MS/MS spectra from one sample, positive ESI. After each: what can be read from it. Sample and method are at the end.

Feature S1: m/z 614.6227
264.269[999] "C18H34N+"
614.624[168] "C42H80NO+ precursor"
Interpretation: A weak lead: Cer 42:1;O2, C42H83NO3, [M+H-2H2O]+. Confidence 0.59. Retention time: 25.3 min.

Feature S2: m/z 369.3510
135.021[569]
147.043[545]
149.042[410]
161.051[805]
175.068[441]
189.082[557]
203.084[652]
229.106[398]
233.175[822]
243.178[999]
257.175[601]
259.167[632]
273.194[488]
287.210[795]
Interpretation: Ion formula C27H45+; adduct and structure open. This scan alone may not settle the call. Some main peaks are unassigned, so the spectrum may be mixed. Retention time: 25.3 min.

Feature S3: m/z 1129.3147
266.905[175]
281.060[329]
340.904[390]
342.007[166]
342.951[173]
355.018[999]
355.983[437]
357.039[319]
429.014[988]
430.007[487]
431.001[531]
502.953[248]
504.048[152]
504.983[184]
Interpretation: Reads as siloxane background ion. This scan alone may not settle the call. Confidence 0.93. Retention time: 25.4 min.

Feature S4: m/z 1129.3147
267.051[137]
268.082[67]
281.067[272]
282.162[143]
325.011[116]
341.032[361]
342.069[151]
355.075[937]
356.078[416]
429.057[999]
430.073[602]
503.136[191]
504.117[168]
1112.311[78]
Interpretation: Reads as siloxane background ion. This scan alone may not settle the call. Confidence 0.93. Retention time: 25.4 min.

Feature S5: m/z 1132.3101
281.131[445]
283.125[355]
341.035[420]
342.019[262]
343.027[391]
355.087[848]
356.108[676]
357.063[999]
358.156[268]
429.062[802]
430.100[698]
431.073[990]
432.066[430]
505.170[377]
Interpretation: Reads as siloxane background ion. This scan alone may not settle the call. Confidence 0.93. Retention time: 25.4 min.

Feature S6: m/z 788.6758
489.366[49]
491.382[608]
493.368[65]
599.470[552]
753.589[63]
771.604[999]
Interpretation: Ion formula probably C49H90NO6+. Some main peaks are unassigned, so the spectrum may be mixed. Retention time: 25.4 min.

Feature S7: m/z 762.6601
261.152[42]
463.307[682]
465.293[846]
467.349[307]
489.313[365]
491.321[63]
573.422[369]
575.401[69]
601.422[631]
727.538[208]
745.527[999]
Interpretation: Ion formula C47H88NO6+; adduct and structure open. This scan alone may not settle the call. Some main peaks are unassigned, so the spectrum may be mixed. Retention time: 25.5 min.

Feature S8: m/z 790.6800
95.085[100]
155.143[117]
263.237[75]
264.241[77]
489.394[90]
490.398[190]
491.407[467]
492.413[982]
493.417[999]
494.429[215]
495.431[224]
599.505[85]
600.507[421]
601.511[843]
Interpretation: Small ions: 155.143 C10H19O+, 95.085 C7H11+. Retention time: 25.5 min.

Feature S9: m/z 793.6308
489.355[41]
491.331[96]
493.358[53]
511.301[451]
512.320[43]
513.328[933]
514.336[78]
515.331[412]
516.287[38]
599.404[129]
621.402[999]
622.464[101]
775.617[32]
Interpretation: Ion formula C49H86NaO6+; adduct and structure open. This scan alone may not settle the call. Retention time: 25.5 min.

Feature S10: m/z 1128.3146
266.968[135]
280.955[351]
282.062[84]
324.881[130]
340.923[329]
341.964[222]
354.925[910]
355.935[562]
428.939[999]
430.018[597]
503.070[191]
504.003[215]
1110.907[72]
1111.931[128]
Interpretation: Reads as siloxane background ion. This scan alone may not settle the call. Confidence 0.93. Retention time: 25.5 min.

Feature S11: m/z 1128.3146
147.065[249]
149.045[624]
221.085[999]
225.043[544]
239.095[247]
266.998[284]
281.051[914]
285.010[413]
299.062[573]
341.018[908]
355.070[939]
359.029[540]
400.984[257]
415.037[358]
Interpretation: Small ions: 149.045 C5H9O5+, 147.065 C6H11O4+. Retention time: 25.5 min.

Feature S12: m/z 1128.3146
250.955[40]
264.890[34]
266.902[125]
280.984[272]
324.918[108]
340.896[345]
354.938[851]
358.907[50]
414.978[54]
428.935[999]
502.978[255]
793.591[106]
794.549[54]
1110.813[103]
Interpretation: Reads as siloxane background ion. This scan alone may not settle the call. Confidence 0.93. Retention time: 25.5 min.

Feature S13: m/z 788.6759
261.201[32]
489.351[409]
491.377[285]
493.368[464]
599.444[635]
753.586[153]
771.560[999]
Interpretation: Ion formula probably C49H90NO6+. Some main peaks are unassigned, so the spectrum may be mixed. Retention time: 25.6 min.

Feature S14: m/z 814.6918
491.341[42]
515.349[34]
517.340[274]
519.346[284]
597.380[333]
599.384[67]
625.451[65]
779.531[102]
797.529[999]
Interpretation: Ion formula C51H92NO6+; adduct and structure open. This scan alone may not settle the call. Some main peaks are unassigned, so the spectrum may be mixed. Retention time: 25.6 min.

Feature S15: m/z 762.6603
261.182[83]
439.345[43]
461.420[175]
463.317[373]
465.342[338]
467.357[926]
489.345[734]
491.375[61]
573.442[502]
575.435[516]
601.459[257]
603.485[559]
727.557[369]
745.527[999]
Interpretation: Ion formula C47H88NO6+; adduct and structure open. This scan alone may not settle the call. Some main peaks are unassigned, so the spectrum may be mixed. Retention time: 25.6 min.

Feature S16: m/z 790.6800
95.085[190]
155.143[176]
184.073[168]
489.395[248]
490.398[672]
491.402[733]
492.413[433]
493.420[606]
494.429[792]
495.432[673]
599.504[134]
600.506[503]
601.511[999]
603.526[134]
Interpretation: Small ions: 155.143 C10H19O+, 95.085 C7H11+. Retention time: 25.6 min.

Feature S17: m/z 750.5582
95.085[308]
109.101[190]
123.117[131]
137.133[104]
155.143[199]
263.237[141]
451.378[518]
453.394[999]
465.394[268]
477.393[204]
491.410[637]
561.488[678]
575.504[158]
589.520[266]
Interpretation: Small ions: 155.143 C10H19O+, 137.133 C10H17+, 123.117 C9H15+, 109.101 C8H13+, 95.085 C7H11+. Retention time: 25.6 min.

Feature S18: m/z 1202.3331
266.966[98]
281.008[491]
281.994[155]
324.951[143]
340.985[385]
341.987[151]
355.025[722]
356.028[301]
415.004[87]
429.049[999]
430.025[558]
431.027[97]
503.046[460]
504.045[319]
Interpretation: Reads as siloxane background ion. This scan alone may not settle the call. Confidence 0.93. Retention time: 25.7 min.

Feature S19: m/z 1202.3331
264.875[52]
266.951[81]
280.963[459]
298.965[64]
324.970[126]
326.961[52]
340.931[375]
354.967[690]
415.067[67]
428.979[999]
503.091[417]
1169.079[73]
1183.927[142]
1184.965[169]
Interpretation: Reads as siloxane background ion. This scan alone may not settle the call. Confidence 0.93. Retention time: 25.7 min.

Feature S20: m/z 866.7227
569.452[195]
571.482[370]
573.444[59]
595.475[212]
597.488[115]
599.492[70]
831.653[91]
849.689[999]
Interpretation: Ion formula probably C55H96NO6+. Retention time: 25.8 min.

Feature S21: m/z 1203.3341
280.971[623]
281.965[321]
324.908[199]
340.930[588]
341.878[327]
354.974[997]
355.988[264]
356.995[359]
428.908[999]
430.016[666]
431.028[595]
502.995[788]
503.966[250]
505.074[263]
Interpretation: Reads as siloxane background ion. This scan alone may not settle the call. Confidence 0.93. Retention time: 25.8 min.

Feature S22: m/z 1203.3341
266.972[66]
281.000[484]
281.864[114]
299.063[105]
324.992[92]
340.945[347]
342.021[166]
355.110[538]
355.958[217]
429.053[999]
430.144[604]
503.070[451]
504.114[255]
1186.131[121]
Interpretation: Reads as siloxane background ion. This scan alone may not settle the call. Confidence 0.93. Retention time: 25.9 min.

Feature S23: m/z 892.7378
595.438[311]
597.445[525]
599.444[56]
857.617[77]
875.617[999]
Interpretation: Ion formula probably C57H98NO6+. Some main peaks are unassigned, so the spectrum may be mixed. Retention time: 25.9 min.

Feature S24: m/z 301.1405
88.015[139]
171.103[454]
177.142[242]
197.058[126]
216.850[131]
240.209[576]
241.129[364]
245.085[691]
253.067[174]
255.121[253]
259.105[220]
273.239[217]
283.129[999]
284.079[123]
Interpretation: Ion formula probably C16H22NaO4+. This scan alone may not settle the call. Retention time: 25.9 min.

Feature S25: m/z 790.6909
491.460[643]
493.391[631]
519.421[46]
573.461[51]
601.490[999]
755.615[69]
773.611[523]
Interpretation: Ion formula C49H92NO6+; adduct and structure open. Some main peaks are unassigned, so the spectrum may be mixed. Retention time: 26.0 min.

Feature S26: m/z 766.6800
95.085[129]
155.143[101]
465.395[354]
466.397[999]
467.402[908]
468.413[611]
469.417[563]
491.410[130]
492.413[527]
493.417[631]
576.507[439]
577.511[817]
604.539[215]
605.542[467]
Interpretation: Small ions: 155.143 C10H19O+, 95.085 C7H11+. Retention time: 26.0 min.

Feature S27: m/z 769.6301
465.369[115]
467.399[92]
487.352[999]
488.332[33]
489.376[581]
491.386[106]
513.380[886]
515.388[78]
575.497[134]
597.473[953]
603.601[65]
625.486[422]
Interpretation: Ion formula probably C47H86NaO6+. This scan alone may not settle the call. Some main peaks are unassigned, so the spectrum may be mixed. Retention time: 26.0 min.

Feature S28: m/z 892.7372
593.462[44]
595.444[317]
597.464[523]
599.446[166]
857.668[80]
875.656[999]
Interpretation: Ion formula probably C57H98NO6+. Some main peaks are unassigned, so the spectrum may be mixed. Retention time: 26.0 min.

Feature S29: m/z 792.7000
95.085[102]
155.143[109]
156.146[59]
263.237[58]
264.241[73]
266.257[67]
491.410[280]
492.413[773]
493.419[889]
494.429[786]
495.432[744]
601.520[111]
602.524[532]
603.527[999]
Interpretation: Small ions: 155.143 C10H19O+, 95.085 C7H11+. Retention time: 26.0 min.

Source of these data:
Sample origin: Homo sapiens
Acquired on: LTQ Velos ETD
Clinical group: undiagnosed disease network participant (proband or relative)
Material: blood plasma
Method: LC-MS/MS lipidomics positive mode
Project: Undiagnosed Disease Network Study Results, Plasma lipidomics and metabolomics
